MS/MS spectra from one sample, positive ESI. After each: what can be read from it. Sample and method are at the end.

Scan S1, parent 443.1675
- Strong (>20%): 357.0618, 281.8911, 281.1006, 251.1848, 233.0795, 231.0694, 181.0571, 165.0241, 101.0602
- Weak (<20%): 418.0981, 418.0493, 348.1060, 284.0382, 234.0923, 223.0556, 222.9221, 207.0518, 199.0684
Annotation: Best ion formula, uncertain: C22H28NaO8+. This ion alone may not settle the call. Some main peaks are unassigned, so the spectrum may be mixed. tR 75 s.

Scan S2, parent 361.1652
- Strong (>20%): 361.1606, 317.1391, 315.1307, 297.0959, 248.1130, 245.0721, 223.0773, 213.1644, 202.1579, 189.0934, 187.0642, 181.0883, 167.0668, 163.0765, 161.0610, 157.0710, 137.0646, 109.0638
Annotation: Ion formula C20H25O6+; adduct and structure open. This scan alone may not settle the call. Some main peaks are unassigned, so the spectrum may be mixed. tR 177 s.

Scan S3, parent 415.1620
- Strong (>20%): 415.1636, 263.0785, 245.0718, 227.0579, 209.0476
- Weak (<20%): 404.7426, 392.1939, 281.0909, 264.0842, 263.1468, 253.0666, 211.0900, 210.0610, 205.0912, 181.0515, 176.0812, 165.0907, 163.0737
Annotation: Not annotated. tR 189 s.

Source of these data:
Species: Homo sapiens
Acquired on: maXis (Bruker Daltonics maXis series)
Preparation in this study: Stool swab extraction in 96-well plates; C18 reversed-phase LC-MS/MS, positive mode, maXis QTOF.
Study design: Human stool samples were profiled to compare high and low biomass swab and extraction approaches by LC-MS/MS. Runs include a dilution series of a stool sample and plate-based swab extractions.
This injection: material: human stool
Data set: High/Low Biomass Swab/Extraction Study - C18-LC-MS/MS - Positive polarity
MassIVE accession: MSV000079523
